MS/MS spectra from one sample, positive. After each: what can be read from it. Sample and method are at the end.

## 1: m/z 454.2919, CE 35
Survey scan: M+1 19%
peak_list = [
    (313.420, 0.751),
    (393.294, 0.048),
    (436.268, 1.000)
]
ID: Best ion formula, uncertain: C21H45NO7P+. This scan alone may not settle the call. Some main peaks are unassigned, so the spectrum may be mixed. Retention 5029 s.

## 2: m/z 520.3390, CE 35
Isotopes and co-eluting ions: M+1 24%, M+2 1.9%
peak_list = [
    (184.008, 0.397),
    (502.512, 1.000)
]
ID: Best ion formula, uncertain: C26H51NO7P+. This scan alone may not settle the call. Some main peaks are unassigned, so the spectrum may be mixed. Retention 5030 s.

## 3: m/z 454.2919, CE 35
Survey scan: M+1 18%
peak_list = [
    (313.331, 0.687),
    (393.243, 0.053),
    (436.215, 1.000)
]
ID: Best ion formula, uncertain: C21H45NO7P+. Some main peaks are unassigned, so the spectrum may be mixed. Retention 5031 s.

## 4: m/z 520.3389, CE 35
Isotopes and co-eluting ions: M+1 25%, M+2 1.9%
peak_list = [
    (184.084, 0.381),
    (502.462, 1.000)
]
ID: Best ion formula, uncertain: C26H51NO7P+. This scan alone may not settle the call. Some main peaks are unassigned, so the spectrum may be mixed. Retention 5031 s.

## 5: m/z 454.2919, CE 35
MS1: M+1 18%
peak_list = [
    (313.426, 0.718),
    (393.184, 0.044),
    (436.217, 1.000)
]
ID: Best ion formula, uncertain: C21H45NO7P+. This scan alone may not settle the call. Some main peaks are unassigned, so the spectrum may be mixed. Retention 5032 s.

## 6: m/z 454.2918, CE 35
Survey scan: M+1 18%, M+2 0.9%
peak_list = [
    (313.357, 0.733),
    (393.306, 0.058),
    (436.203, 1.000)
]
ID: Best ion formula, uncertain: C21H45NO7P+. Some main peaks are unassigned, so the spectrum may be mixed. Retention 5034 s.

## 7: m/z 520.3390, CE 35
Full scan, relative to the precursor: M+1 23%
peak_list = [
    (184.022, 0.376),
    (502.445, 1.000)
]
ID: Best ion formula, uncertain: C26H51NO7P+. This scan alone may not settle the call. Some main peaks are unassigned, so the spectrum may be mixed. Retention 5034 s.

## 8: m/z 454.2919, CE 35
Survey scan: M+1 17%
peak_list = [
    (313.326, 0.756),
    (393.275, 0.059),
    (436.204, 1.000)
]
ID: Best ion formula, uncertain: C21H45NO7P+. This scan alone may not settle the call. Some main peaks are unassigned, so the spectrum may be mixed. Retention 5037 s.

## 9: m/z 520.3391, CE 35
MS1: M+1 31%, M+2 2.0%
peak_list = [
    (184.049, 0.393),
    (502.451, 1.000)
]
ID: Best ion formula, uncertain: C26H51NO7P+. This scan alone may not settle the call. Some main peaks are unassigned, so the spectrum may be mixed. Retention 5038 s.

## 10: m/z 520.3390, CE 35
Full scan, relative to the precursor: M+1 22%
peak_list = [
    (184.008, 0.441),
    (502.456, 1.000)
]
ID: Best ion formula, uncertain: C26H51NO7P+. This scan alone may not settle the call. Some main peaks are unassigned, so the spectrum may be mixed. Retention 5041 s.

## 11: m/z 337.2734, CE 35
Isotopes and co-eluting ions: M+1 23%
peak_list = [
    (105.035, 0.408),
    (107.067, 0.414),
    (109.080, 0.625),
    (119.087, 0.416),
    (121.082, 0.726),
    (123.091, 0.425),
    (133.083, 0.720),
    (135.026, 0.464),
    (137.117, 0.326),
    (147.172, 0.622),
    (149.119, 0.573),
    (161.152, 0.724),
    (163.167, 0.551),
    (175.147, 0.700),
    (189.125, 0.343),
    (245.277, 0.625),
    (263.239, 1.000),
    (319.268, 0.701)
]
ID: Best ion formula, uncertain: C21H37O3+. Some main peaks are unassigned, so the spectrum may be mixed. Retention 5050 s.

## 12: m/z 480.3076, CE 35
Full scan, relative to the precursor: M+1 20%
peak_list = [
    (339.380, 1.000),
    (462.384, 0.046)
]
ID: Best ion formula, uncertain: C23H47NO7P+. This scan alone may not settle the call. Some main peaks are unassigned, so the spectrum may be mixed. Retention 5078 s.

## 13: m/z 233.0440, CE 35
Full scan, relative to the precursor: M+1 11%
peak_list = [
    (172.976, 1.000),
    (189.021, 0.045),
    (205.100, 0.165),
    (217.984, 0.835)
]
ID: Likely inorganic or metal-containing ion. Retention 5166 s.

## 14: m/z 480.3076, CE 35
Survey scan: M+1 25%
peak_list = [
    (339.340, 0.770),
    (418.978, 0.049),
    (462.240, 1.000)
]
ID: Composition C23H47NO7P+; not identified further. This scan alone may not settle the call. Some main peaks are unassigned, so the spectrum may be mixed. Retention 5179 s.

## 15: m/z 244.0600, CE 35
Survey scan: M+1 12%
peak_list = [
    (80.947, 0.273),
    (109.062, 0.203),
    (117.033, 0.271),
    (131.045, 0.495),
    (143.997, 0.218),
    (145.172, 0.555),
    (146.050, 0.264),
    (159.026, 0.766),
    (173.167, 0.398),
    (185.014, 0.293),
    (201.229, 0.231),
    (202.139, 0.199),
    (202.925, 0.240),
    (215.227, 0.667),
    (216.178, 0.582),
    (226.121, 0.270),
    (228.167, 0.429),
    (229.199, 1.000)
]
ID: Best ion formula, uncertain: C13H10NO4+. Another ion of the same compound would help confirm this. Some main peaks are unassigned, so the spectrum may be mixed. Retention 5210 s.

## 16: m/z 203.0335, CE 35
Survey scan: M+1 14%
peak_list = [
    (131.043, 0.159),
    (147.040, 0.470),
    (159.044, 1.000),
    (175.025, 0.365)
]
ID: Neutral losses: CO2 to 159.044. Tentatively Bergaptol, O=c1ccc2c(O)c3ccoc3cc2o1 (C11H6O4, [M+H]+). Likely class: Coumarins and derivatives. Retention 5217 s.
Possible structures for C11H6O4 [M+H]+ (probability): Bergaptol, O=c1ccc2c(O)c3ccoc3cc2o1, p=0.56; Heratomol, O=c1ccc2cc(O)c3occc3c2o1, p=0.07; Isobergaptol, O=c1ccc2c(O)cc3occc3c2o1, p=0.06; none of these, p=0.31

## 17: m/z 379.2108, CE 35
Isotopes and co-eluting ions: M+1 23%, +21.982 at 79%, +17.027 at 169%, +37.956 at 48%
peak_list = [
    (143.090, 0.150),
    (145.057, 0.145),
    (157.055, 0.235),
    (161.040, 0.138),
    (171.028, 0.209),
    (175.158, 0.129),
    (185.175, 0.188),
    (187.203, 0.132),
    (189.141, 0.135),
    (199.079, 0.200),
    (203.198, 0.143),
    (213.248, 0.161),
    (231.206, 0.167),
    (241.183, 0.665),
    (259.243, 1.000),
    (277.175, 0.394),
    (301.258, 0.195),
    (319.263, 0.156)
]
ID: Best ion formula, uncertain: C21H31O6+. Some main peaks are unassigned, so the spectrum may be mixed. Retention 5252 s.

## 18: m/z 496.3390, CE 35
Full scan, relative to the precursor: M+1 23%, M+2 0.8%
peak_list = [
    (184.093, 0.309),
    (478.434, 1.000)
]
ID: Best ion formula, uncertain: C24H51NO7P+. This scan alone may not settle the call. Some main peaks are unassigned, so the spectrum may be mixed. Retention 5345 s.

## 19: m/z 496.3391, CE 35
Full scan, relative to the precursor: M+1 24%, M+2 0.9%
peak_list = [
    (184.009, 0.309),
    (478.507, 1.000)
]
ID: Best ion formula, uncertain: C24H51NO7P+. This scan alone may not settle the call. Some main peaks are unassigned, so the spectrum may be mixed. Retention 5347 s.

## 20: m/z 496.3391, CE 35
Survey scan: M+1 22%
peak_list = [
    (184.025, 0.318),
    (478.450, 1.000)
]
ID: Best ion formula, uncertain: C24H51NO7P+. This scan alone may not settle the call. Some main peaks are unassigned, so the spectrum may be mixed. Retention 5349 s.

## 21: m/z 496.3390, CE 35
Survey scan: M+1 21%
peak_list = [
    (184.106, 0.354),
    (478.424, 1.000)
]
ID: Best ion formula, uncertain: C24H51NO7P+. This scan alone may not settle the call. Some main peaks are unassigned, so the spectrum may be mixed. Retention 5350 s.

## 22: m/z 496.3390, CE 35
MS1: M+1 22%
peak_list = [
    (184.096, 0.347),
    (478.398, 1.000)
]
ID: Best ion formula, uncertain: C24H51NO7P+. This scan alone may not settle the call. Some main peaks are unassigned, so the spectrum may be mixed. Retention 5352 s.

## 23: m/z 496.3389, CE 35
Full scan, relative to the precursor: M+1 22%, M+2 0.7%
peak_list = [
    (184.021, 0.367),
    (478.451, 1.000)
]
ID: Best ion formula, uncertain: C24H51NO7P+. This scan alone may not settle the call. Some main peaks are unassigned, so the spectrum may be mixed. Retention 5354 s.

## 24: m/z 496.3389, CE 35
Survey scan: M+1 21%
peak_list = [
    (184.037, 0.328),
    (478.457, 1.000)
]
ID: Best ion formula, uncertain: C24H51NO7P+. This scan alone may not settle the call. Some main peaks are unassigned, so the spectrum may be mixed. Retention 5358 s.

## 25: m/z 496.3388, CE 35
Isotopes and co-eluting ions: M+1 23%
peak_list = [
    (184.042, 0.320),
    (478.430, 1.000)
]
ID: Best ion formula, uncertain: C24H51NO7P+. This scan alone may not settle the call. Some main peaks are unassigned, so the spectrum may be mixed. Retention 5359 s.

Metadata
Listed for the study as a whole: Petroselinum crispum, blank sample
Instrument: LTQ-FT (Thermo Fisher Scientific)
This injection: tissue: root; treatment: cultivation shelf grown; cultivar: Paramount; organism: Petroselinum crispum
Data set: LC-MS analysis of parsley
Accession: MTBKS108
